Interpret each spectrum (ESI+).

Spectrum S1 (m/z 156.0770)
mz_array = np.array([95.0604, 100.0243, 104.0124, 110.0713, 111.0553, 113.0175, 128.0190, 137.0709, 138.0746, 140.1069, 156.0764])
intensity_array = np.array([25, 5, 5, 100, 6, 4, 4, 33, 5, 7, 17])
[M+H]+ of C6H9N3O2, probably histidine, NC(Cc1c[nH]cn1)C(=O)O. Likely class: Carboxylic acids and derivatives. Elutes at 0.3 min.
Structure candidates for C6H9N3O2 [M+H]+, most likely first: histidine, NC(Cc1c[nH]cn1)C(=O)O, p=0.80; other, p=0.20
Peak assignments: 95.0604 C5H7N2+ (loss of CH3NO2); 110.0713 C5H8N3+ histidine immonium; 111.0553 C5H7N2O+ (loss of CH3NO); 156.0764 precursor

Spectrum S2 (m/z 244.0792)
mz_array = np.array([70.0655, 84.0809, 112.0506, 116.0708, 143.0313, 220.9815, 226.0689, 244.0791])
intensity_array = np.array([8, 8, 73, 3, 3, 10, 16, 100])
Best ion formula, uncertain: C8H15NNaO6+. Elutes at 0.3 min.

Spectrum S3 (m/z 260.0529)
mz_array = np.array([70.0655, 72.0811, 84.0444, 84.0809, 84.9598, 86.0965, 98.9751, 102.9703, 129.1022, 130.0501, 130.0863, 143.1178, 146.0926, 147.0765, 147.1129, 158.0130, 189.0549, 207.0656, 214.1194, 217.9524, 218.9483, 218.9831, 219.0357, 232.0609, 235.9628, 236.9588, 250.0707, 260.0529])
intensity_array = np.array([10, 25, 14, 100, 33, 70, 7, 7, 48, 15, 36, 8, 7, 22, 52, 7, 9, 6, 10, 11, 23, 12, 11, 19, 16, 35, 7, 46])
Composition C8H15KNO6+; not identified further. Another ion of the same compound would help confirm this. Elutes at 0.3 min.

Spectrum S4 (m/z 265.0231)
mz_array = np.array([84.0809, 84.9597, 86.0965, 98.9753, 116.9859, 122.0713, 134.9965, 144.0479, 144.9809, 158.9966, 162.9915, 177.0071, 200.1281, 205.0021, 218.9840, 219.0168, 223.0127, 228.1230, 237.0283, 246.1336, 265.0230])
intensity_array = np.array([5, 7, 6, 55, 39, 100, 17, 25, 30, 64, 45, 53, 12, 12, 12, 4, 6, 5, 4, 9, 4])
Mass differences fit C2H4O2 to 205.0021. By mass alone: 84.0809 C5H10N+. Elutes at 0.3 min.

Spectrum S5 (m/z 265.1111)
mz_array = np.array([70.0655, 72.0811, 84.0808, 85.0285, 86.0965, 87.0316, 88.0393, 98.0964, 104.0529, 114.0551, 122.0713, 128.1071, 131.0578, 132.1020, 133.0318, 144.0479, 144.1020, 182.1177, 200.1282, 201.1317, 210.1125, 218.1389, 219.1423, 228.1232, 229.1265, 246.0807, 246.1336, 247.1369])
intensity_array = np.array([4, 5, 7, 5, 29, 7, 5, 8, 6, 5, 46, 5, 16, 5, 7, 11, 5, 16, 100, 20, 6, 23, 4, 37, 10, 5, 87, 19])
Composition C12H17N4OS+; not identified further. This scan alone may not settle the call. Some main peaks are unassigned, so the spectrum may be mixed. Elutes at 0.3 min.

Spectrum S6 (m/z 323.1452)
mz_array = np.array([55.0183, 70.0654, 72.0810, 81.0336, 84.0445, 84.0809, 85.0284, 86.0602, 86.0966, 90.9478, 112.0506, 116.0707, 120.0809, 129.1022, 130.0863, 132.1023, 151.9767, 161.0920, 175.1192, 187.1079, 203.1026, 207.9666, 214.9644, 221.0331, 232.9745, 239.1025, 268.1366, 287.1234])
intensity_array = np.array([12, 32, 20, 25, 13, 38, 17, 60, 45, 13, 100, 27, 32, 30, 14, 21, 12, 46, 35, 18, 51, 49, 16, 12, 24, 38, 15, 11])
Mass differences fit 2 H2O to 287.1234, C6H10O5 to 161.0920. By mass alone: 161.0920 C6H13N2O3+, 132.1023 C6H14NO2+, 130.0863 C6H12NO2+, 129.1022 C6H13N2O+, 120.0809 C8H10N+, 116.0707 C5H10NO2+, 112.0506 C4H6N3O+, 86.0966 C5H12N+, 86.0602 C4H8NO+, 85.0284 C4H5O2+, 84.0809 C5H10N+, 84.0445 C4H6NO+, 81.0336 C5H5O+, 72.0810 C4H10N+, 70.0654 C4H8N+, 55.0183 C3H3O+. Possible markers: 120.0809 (phenylalanine immonium), 86.0966 (leucine or isoleucine immonium), 84.0809 (lysine or pipecolate immonium). Elutes at 0.3 min.

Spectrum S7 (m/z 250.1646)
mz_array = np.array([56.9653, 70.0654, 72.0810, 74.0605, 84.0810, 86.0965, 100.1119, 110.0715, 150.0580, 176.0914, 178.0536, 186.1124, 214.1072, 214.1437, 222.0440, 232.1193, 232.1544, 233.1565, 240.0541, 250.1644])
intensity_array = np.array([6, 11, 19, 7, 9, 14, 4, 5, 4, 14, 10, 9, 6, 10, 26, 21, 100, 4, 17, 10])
Ion C11H24NO5+, likely [M+H]+ of C11H23NO5; structure open. Elutes at 0.5 min.
Peak assignments: 70.0654 C4H8N+ (loss of C7H16O5); 72.0810 C4H10N+ (loss of C7H14O5); 74.0605 C3H8NO+ (loss of C8H16O4); 84.0810 C5H10N+ (loss of C6H14O5); 86.0965 C5H12N+ (loss of C6H12O5); 100.1119 C6H14N+ (loss of C5H10O5); 176.0914 C7H14NO4+ (loss of C4H10O); 186.1124 C9H16NO3+ (loss of C2H8O2); 214.1437 C11H20NO3+ (loss of 2 H2O); 232.1544 C11H22NO4+ (loss of H2O); 250.1644 precursor

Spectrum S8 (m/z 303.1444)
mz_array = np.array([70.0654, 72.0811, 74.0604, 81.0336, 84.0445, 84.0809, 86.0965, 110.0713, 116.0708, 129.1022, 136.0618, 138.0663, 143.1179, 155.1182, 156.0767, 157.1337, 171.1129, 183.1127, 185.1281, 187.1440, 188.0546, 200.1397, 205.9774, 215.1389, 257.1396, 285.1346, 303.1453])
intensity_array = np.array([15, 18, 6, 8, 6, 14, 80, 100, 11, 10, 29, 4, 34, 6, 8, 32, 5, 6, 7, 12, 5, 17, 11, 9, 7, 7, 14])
Ion C15H19N4O3+, likely [M+H]+ of C15H18N4O3; structure open. This scan alone may not settle the call. Elutes at 0.5 min.
Structure candidates for C15H18N4O3 [M+H]+, most likely first: Histidinyl-Phenylalanine, NC(Cc1cnc[nH]1)C(=O)NC(Cc1ccccc1)C(=O)O, p=0.25; Phe-his, NC(Cc1ccccc1)C(=O)NC(Cc1cnc[nH]1)C(=O)O, p=0.04; other, p=0.71
Peak assignments: 70.0654 C4H8N+; 72.0811 C4H10N+; 74.0604 C3H8NO+; 81.0336 C5H5O+; 84.0445 C4H6NO+; 84.0809 C5H10N+; 86.0965 C5H12N+; 110.0713 C5H8N3+ (loss of C10H11NO3); 116.0708 C5H10NO2+ (loss of C10H9N3O); 129.1022 C6H13N2O+ (loss of C9H6N2O2); 143.1179 C7H15N2O+ (loss of C8H4N2O2); 155.1182 C8H15N2O+ (loss of C7H4N2O2); 156.0767 C6H10N3O2+ (loss of C9H9NO); 171.1129 C8H15N2O2+ (loss of C7H4N2O); 183.1127 C9H15N2O2+ (loss of C6H4N2O); 257.1396 C14H17N4O+ (loss of CH2O2); 285.1346 C15H17N4O2+ (loss of H2O); 303.1453 precursor

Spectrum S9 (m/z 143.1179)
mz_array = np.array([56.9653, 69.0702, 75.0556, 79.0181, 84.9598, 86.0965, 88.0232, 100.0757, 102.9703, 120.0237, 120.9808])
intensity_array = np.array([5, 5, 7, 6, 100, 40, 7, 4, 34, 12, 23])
Best ion formula, uncertain: C7H15N2O+. Possibly formed in the source. Some main peaks are unassigned, so the spectrum may be mixed. Elutes at 0.5 min.

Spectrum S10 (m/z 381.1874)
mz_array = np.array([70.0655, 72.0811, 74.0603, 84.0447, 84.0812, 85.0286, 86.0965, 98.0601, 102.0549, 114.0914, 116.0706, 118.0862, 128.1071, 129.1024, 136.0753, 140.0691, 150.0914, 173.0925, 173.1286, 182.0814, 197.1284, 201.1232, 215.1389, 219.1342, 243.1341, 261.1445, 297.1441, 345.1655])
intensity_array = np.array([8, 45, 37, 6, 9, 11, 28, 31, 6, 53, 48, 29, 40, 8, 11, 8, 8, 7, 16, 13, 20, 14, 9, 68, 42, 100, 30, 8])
Ion C15H29N2O9+, likely [M+H]+ of C15H28N2O9; structure open. Elutes at 0.5 min.
Peak assignments: 70.0655 C4H8N+; 72.0811 C4H10N+; 74.0603 C3H8NO+; 84.0447 C4H6NO+; 84.0812 C5H10N+; 85.0286 C4H5O2+; 86.0965 C5H12N+; 98.0601 C5H8NO+; 102.0549 C4H8NO2+; 114.0914 C6H12NO+; 116.0706 C5H10NO2+; 118.0862 C5H12NO2+; 128.1071 C7H14NO+; 129.1024 C6H13N2O+; 136.0753 C8H10NO+; 150.0914 C9H12NO+; 173.0925 C7H13N2O3+; 173.1286 C8H17N2O2+; 182.0814 C9H12NO3+ (loss of C6H17NO6); 197.1284 C10H17N2O2+ (loss of C5H12O7); 201.1232 C9H17N2O3+ (loss of C6H12O6); 215.1389 C10H19N2O3+ (loss of C5H10O6); 219.1342 C9H19N2O4+ (loss of C6H10O5); 243.1341 C11H19N2O4+ (loss of C4H10O5); 261.1445 C11H21N2O5+ (loss of C4H8O4); 297.1441 C14H21N2O5+ (loss of CH8O4); 345.1655 C15H25N2O7+ (loss of 2 H2O)

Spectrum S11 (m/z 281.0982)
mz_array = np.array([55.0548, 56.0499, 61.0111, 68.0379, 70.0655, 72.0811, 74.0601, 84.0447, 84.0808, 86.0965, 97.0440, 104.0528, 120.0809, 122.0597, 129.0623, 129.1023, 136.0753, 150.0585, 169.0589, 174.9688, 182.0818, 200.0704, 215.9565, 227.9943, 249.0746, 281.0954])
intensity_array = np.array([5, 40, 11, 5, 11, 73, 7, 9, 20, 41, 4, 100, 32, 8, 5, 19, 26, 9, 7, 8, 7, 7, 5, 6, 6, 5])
Likely H-met-met-oh, CSCCC(N)C(=O)NC(CCSC)C(=O)O or a close isomer (C10H20N2O3S2, [M+H]+). Likely class: Carboxylic acids and derivatives. Elutes at 0.7 min.
Structure candidates for C10H20N2O3S2 [M+H]+, most likely first: H-met-met-oh, CSCCC(N)C(=O)NC(CCSC)C(=O)O, p=0.74; other, p=0.26
Peak assignments: 55.0548 C4H7+; 56.0499 C3H6N+; 61.0111 C2H5S+; 70.0655 C4H8N+; 72.0811 C4H10N+; 74.0601 C3H8NO+; 84.0447 C4H6NO+ (loss of C6H15NO2S2); 84.0808 C5H10N+ (loss of C5H11NO3S2); 86.0965 C5H12N+ (loss of C5H9NO3S2); 104.0528 C4H10NS+ (loss of C6H11NO3S); 120.0809 C8H10N+ (loss of C2H11NO3S2); 122.0597 C7H8NO+ (loss of C3H13NO2S2); 129.1023 C6H13N2O+ (loss of C4H8O2S2); 136.0753 C8H10NO+ (loss of C2H11NO2S2); 150.0585 C5H12NO2S+ (loss of C5H9NOS)

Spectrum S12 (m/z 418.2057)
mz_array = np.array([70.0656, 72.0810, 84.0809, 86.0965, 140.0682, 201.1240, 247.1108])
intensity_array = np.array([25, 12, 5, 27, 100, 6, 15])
By mass alone: 86.0965 C5H12N+, 84.0809 C5H10N+, 72.0810 C4H10N+, 70.0656 C4H8N+. Possible markers: 86.0965 (leucine or isoleucine immonium), 70.0656 (proline immonium). Elutes at 0.7 min.

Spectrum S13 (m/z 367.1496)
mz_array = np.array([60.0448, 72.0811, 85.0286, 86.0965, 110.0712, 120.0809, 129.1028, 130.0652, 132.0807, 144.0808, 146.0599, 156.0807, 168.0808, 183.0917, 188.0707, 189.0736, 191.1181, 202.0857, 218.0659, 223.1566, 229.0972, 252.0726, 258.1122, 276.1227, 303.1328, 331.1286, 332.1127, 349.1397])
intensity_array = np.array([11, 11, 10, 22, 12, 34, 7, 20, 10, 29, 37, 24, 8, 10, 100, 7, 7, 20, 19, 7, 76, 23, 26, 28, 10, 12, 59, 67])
Likely 1-beta-D-Glucopyranosyl-L-tryptophan, NC(Cc1cn(C2OC(CO)C(O)C(O)C2O)c2ccccc12)C(=O)O or a close isomer (C17H22N2O7, [M+H]+). Elutes at 0.7 min.
Structure candidates for C17H22N2O7 [M+H]+, most likely first: Tryptophan 2-C-mannoside, NC(Cc1c(C2OC(CO)C(O)C(O)C2O)[nH]c2ccccc12)C(=O)O, p=0.30; 1-beta-D-Glucopyranosyl-L-tryptophan, NC(Cc1cn(C2OC(CO)C(O)C(O)C2O)c2ccccc12)C(=O)O, p=0.22; O=C(O)C1Cc2c([nH]c3ccccc23)C(C(O)C(O)C(O)C(O)CO)N1, p=0.03; other, p=0.45
Peak assignments: 60.0448 C2H6NO+; 72.0811 C4H10N+; 85.0286 C4H5O2+; 86.0965 C5H12N+; 120.0809 C8H10N+; 129.1028 C6H13N2O+; 130.0652 C9H8N+; 132.0807 C9H10N+; 144.0808 C10H10N+; 146.0599 C9H8NO+; 156.0807 C11H10N+; 168.0808 C12H10N+ (loss of C5H13NO7); 183.0917 C12H11N2+ (loss of C5H12O7); 188.0707 C11H10NO2+ (loss of C6H13NO5); 191.1181 C11H15N2O+ (loss of C6H8O6); 202.0857 C12H12NO2+ (loss of C5H11NO5); 218.0659 C8H12NO6+ (loss of C9H11NO); 229.0972 C13H13N2O2+ (loss of C4H10O5); 258.1122 C15H16NO3+ (loss of C2H7NO4); 276.1227 C15H18NO4+ (loss of C2H5NO3); 303.1328 C16H19N2O4+ (loss of CH2O2 + H2O); 331.1286 C17H19N2O5+ (loss of 2 H2O); 332.1127 C17H18NO6+ (loss of H2O + NH3); 349.1397 C17H21N2O6+ (loss of H2O)

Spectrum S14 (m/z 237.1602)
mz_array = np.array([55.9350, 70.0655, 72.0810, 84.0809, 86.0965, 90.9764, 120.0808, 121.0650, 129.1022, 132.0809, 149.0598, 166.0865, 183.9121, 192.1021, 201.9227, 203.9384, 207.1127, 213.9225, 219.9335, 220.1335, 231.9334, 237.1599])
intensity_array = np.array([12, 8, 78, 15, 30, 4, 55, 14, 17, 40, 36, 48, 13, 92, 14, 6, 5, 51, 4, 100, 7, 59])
[M+H]+ of C13H20N2O2; best candidate, uncertain: N-(4-aminobutyl)-3-(4-hydroxyphenyl)propanimidic acid, NCCCCNC(=O)CCc1ccc(O)cc1. Elutes at 0.8 min.
Structure candidates for C13H20N2O2 [M+H]+, most likely first: N-(4-aminobutyl)-3-(4-hydroxyphenyl)propanimidic acid, NCCCCNC(=O)CCc1ccc(O)cc1, p=0.57; N-(4-aminobutyl)-3-(2-hydroxyphenyl)propanamide, NCCCCNC(=O)CCc1ccccc1O, p=0.05; other, p=0.38
Peak assignments: 70.0655 C4H8N+ (loss of C9H13NO2); 72.0810 C4H10N+ (loss of C9H11NO2); 84.0809 C5H10N+ (loss of C8H11NO2); 86.0965 C5H12N+ (loss of C8H9NO2); 120.0808 C8H10N+ (loss of C5H11NO2); 121.0650 C8H9O+ (loss of C5H12N2O); 129.1022 C6H13N2O+ (loss of C7H8O); 132.0809 C9H10N+ (loss of C4H11NO2); 149.0598 C9H9O2+ (loss of C4H12N2); 166.0865 C9H12NO2+ (loss of C4H9N); 192.1021 C11H14NO2+ (loss of C2H7N); 207.1127 C11H15N2O2+ (loss of C2H6); 220.1335 C13H18NO2+ (loss of NH3); 237.1599 precursor

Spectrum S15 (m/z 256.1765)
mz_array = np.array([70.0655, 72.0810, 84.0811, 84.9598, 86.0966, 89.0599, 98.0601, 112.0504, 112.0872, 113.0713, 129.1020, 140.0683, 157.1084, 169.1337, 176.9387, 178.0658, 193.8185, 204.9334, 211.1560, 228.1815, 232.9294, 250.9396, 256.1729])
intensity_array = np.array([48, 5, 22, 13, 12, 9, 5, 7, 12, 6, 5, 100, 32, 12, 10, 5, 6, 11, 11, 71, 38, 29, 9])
Mass differences fit CO to 228.1815, CH3NO to 211.1560. By mass alone: 169.1337 C9H17N2O+, 157.1084 C6H13N4O+, 113.0713 C5H9N2O+, 112.0504 C4H6N3O+. Elutes at 0.8 min.

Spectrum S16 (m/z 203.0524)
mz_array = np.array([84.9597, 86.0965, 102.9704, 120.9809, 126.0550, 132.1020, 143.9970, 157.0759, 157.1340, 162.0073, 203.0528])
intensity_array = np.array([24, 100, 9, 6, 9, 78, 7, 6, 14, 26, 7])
By mass alone: 157.0759 C10H9N2+, 126.0550 C6H8NO2+. Elutes at 0.9 min.

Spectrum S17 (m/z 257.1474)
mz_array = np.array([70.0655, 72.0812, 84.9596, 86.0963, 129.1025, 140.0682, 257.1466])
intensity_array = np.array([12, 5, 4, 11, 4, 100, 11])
Best ion formula, uncertain: C10H22N2NaO4+. This scan alone may not settle the call. Elutes at 0.9 min.
Peak assignments: 70.0655 C4H8N+ (loss of C6H14NNaO4); 72.0812 C4H10N+ (loss of C6H12NNaO4); 86.0963 C5H12N+ (loss of C5H10NNaO4); 129.1025 C6H13N2O+ (loss of C4H9NaO3); 140.0682 C5H11NNaO2+ (loss of C5H11NO2); 257.1466 precursor

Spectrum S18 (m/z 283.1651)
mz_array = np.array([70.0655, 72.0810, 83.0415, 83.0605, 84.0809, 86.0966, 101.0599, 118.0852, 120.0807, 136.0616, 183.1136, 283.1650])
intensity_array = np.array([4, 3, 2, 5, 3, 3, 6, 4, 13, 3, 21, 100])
Best ion formula, uncertain: C14H23N2O4+. Elutes at 1.0 min.
Peak assignments: 70.0655 C4H8N+; 72.0810 C4H10N+; 83.0605 C4H7N2+; 84.0809 C5H10N+ (loss of C9H13NO4); 86.0966 C5H12N+ (loss of C9H11NO4); 101.0599 C5H9O2+ (loss of C9H14N2O2); 120.0807 C8H10N+ (loss of C6H13NO4); 183.1136 C9H15N2O2+ (loss of C5H8O2); 283.1650 precursor

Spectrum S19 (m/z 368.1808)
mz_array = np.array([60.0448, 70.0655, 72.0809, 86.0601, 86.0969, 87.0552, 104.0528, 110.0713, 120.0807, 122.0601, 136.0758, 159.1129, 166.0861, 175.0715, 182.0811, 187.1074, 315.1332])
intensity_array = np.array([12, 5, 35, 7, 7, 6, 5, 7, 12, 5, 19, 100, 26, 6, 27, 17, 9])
Tentatively Ser-Val-Tyr, CC(C)C(NC(=O)C(N)CO)C(=O)NC(Cc1ccc(O)cc1)C(=O)O or a related isomer (C17H25N3O6, [M+H]+). Elutes at 1.0 min.
Structure candidates for C17H25N3O6 [M+H]+, most likely first: Ser-Val-Tyr, CC(C)C(NC(=O)C(N)CO)C(=O)NC(Cc1ccc(O)cc1)C(=O)O, p=0.28; Val-Ser-Tyr, CC(C)C(N)C(=O)NC(CO)C(=O)NC(Cc1ccc(O)cc1)C(=O)O, p=0.05; other, p=0.67
Peak assignments: 60.0448 C2H6NO+; 70.0655 C4H8N+; 72.0809 C4H10N+; 86.0601 C4H8NO+; 86.0969 C5H12N+; 87.0552 C3H7N2O+; 110.0713 C5H8N3+; 120.0807 C8H10N+; 122.0601 C7H8NO+; 136.0758 C8H10NO+; 159.1129 C7H15N2O2+; 166.0861 C9H12NO2+; 175.0715 C6H11N2O4+ (loss of C11H15NO2); 182.0811 C9H12NO3+ (loss of C8H14N2O3); 187.1074 C8H15N2O3+ (loss of C9H11NO3); 315.1332 C17H19N2O4+ (loss of 2 H2O + NH3)

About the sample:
Source: Rattus norvegicus
Mass spectrometer: maXis
Material: feces
Method: C18 reverse-phase LC-MS/MS, positive polarity
Dataset: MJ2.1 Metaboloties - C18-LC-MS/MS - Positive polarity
